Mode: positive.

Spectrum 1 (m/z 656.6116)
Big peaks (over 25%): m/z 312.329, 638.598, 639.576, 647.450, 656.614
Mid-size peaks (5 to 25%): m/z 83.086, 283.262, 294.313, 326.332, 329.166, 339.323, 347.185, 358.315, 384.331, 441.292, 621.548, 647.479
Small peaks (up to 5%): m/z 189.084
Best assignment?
Neutral losses: H2O to 638.598. Small ions: 83.086 C6H11+. It comes off at 12.0 min.

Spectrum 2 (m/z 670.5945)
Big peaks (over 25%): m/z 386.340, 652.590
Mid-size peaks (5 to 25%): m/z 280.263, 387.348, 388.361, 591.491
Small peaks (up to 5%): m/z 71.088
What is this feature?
Ion formula probably C40H80NO6+. This scan alone may not settle the call. (p = 0.79). It comes off at 11.8 min.
Peak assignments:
280.263: C18H34NO+
387.348: C23H47O4+
652.590: C40H78NO5+ (H2O lost)

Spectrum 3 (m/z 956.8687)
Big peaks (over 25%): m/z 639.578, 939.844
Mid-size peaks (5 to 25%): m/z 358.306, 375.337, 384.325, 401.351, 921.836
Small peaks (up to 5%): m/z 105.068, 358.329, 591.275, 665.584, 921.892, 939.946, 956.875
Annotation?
Neutral losses: NH3 to 939.844, H2O + NH3 to 921.836. It comes off at 12.0 min.

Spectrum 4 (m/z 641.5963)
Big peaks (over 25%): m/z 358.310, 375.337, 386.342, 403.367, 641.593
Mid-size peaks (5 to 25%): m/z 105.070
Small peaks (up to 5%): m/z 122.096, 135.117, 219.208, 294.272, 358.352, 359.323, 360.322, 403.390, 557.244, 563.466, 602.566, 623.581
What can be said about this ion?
Likely formula C42H76N2O2 ([M+H]+, ion C42H77N2O2+). (p = 0.88). It comes off at 11.8 min.
Peak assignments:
105.070: C8H9+
358.310: C24H40NO+
375.337: C24H43N2O+
386.342: C26H44NO+
403.367: C26H47N2O+
641.593: C42H77N2O2+ precursor
Possible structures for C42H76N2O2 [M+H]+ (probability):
CCCCCCCCCCCCCCCCCC(=O)NCc1cccc(CNC(=O)CCCCCCCCCCCCCCC)c1 (in silico): 21%
none of these: 79%

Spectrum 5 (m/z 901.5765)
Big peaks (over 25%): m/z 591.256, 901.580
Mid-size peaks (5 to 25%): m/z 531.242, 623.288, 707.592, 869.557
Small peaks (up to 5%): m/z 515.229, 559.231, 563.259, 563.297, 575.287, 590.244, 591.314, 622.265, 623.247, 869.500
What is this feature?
Ion formula probably C56H77N4O6+. It comes off at 12.0 min.

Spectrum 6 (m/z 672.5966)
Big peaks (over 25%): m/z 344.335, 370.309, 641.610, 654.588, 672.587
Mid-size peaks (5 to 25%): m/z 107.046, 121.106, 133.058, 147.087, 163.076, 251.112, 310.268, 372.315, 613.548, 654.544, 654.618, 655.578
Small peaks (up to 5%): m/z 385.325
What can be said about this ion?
Ion formula probably C43H78NO4+. This scan alone may not settle the call. (p = 0.71). It comes off at 11.9 min.
Peak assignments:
163.076: C10H11O2+
370.309: C25H40NO+
654.588: C43H76NO3+ (H2O lost)
672.587: C43H78NO4+ precursor

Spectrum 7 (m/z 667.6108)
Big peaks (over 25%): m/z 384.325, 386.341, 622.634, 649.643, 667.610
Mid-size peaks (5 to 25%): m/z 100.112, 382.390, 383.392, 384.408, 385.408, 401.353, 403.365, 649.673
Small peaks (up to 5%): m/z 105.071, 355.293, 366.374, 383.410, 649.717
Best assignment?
Small ions: 105.071 C8H9+, 100.112 C6H14N+. It comes off at 11.8 min.

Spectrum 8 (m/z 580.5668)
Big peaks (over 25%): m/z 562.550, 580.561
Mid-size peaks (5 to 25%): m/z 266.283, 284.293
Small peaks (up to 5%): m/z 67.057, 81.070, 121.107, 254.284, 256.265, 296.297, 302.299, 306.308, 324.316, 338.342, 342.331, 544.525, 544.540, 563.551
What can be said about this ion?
Ion formula probably C37H74NO3+. This ion alone may not settle the call. It comes off at 11.9 min.

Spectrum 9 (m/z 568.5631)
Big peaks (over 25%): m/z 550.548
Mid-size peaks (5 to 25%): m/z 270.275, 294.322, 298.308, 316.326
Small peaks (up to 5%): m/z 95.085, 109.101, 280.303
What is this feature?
Ion formula C36H74NO3+; adduct and structure open. This scan alone may not settle the call. It comes off at 11.8 min.

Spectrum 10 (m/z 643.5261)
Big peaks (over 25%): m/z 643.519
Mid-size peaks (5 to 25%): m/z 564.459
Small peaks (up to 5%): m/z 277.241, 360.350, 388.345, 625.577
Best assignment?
Ranked ion formulas (unconfirmed): C36H71N2O7+ 0.15. It comes off at 11.9 min.

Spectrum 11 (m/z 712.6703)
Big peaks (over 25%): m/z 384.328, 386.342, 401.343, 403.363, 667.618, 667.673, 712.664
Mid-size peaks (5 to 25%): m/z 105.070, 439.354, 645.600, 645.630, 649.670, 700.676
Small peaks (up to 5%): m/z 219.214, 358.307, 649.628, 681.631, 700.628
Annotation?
Ranked ion formulas (unconfirmed): C46H86N3O2+ 0.46. It comes off at 11.8 min.

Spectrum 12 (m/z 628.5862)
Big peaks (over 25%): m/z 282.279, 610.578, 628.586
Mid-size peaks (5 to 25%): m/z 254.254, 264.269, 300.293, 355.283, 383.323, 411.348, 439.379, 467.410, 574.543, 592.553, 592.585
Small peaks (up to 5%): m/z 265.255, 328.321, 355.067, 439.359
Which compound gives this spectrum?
Likely the lipid Cer 38:0;O4 (C38H77NO5, [M+H]+). (p = 0.75). It comes off at 12.0 min.
Peak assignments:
264.269: C18H34N+
282.279: C18H36NO+
300.293: C18H38NO2+
328.321: C20H42NO2+
574.543: C34H72NO5+ (C4H6 lost)
610.578: C38H76NO4+ (H2O lost)
628.586: C38H78NO5+ precursor

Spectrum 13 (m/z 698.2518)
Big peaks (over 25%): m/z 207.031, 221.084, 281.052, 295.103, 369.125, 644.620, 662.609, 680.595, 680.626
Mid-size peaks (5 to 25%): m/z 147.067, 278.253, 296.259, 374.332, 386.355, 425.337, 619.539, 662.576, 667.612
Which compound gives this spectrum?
No confident match or formula. It comes off at 11.8 min.

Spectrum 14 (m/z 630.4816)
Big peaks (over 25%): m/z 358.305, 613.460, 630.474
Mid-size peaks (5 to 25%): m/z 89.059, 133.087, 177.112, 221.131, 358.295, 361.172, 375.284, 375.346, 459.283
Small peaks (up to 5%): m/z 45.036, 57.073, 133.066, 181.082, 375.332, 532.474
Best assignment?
Small ions: 89.059 C4H9O2+. Commonly read as 89.059 (polyethylene glycol unit), though other structures fit. It comes off at 11.9 min.

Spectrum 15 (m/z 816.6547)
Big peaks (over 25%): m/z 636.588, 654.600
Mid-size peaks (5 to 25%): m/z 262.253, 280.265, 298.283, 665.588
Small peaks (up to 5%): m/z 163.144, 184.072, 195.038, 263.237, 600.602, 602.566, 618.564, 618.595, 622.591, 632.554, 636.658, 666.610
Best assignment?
Tentatively the lipid HexCer 40:1;O4 (C46H89NO10, [M+H]+). (p = 0.63). It comes off at 11.9 min.
Peak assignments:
262.253: C18H32N+
280.265: C18H34NO+
636.588: C40H78NO4+
654.600: C40H80NO5+
665.588: C45H77O3+

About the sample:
Acquired on: TripleTOF 5600
Run type: pooled QC
Method: positive mode, TripleTOF 5600
Dataset: Nitrogen deposition soil samples
